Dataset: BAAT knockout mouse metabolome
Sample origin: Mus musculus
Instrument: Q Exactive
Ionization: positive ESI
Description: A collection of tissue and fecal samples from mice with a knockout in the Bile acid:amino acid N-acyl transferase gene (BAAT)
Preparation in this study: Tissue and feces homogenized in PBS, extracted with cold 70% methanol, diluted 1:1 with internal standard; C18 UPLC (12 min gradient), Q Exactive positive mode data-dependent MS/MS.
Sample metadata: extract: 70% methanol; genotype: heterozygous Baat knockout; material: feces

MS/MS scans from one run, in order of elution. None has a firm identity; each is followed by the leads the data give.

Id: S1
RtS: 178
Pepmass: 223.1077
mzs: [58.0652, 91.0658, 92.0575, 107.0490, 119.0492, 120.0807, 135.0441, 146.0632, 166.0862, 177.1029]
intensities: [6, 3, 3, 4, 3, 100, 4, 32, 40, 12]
Fragment formulas: 177.1029 C10H13N2O+, 166.0862 C9H12NO2+, 120.0807 C8H10N+, 58.0652 C3H8N+. Likely Glycyl-phenylalanine, NCC(=O)NC(Cc1ccccc1)C(=O)O or a close isomer (C11H14N2O3, [M+H]+). (p = 0.90).
Possible structures for C11H14N2O3 [M+H]+ (probability): Glycyl-phenylalanine, NCC(=O)NC(Cc1ccccc1)C(=O)O (0.90); something else (0.10)

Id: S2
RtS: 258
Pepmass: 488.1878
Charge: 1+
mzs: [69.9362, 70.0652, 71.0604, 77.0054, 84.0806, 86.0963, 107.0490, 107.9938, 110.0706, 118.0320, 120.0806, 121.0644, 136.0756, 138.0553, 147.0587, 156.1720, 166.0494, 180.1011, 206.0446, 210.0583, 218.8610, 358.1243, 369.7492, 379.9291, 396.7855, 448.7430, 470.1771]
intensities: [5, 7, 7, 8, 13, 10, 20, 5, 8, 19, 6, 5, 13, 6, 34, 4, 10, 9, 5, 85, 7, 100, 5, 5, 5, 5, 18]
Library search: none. Tentative formulas, best first: C21H34N3O6S2+ 0.50. Losses from the precursor: H2O to 470.1771. By mass alone: 136.0756 C8H10NO+, 107.0490 C7H7O+, 84.0806 C5H10N+.

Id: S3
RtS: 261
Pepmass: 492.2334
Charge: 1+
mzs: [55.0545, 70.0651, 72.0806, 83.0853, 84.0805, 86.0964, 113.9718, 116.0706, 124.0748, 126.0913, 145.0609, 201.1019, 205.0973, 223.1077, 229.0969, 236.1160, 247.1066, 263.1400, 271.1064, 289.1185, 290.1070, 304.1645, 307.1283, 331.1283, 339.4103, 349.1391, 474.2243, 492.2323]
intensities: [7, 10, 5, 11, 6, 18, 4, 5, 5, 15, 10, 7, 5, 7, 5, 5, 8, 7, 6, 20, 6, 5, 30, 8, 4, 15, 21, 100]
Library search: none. Tentative formulas, best first: C24H34N3O8+ 0.82. The first would be C24H33N3O8 as [M+H]+. Assuming C24H34N3O8+: peaks explained: 474.2243 C24H32N3O7+, 349.1391 C17H21N2O6+, 307.1283 C15H19N2O5+, 289.1185 C15H17N2O4+, 126.0913 C7H12NO+, 86.0964 C5H12N+. Losses from the precursor: H2O to 474.2243.

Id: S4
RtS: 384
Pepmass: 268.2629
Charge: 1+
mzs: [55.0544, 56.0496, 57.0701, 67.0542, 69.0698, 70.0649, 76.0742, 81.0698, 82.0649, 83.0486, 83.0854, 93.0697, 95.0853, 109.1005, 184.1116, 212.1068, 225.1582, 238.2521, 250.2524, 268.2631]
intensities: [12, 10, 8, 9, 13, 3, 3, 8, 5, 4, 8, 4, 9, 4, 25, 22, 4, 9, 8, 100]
Fragment formulas: 69.0698 C5H9+, 55.0544 C4H7+. Ion formula C17H34NO+; adduct and structure open. (p = 0.99)

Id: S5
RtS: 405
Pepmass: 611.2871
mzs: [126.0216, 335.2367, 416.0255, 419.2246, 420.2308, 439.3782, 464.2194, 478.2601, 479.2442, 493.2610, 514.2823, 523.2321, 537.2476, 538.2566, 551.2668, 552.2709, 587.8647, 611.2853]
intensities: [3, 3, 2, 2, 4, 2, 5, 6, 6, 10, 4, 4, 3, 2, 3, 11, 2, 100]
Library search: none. No confident formula. Losses from the precursor: C2H4O2 to 551.2668, C5H8O4 to 479.2442.

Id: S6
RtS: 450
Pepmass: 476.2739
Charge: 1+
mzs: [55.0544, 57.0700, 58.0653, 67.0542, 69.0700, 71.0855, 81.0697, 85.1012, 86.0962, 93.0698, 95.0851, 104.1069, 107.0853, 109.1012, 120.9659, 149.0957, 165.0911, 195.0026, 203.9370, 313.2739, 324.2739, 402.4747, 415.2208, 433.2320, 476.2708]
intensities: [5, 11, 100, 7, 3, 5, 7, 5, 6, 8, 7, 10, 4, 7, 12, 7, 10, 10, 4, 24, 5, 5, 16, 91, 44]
Peaks explained: 433.2320 C19H39NaO7P+, 313.2739 C19H37O3+, 58.0653 C3H8N+. A weak lead: LPE 16:0, C21H44NO7P, [M+Na]+. (p = 0.60)

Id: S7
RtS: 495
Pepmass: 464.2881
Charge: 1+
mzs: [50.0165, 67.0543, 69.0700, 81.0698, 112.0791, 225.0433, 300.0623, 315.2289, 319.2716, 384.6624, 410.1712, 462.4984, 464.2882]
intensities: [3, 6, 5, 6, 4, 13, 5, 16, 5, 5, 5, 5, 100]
Reads as siloxane background ion. A better scan would help confirm this. (p = 0.93)
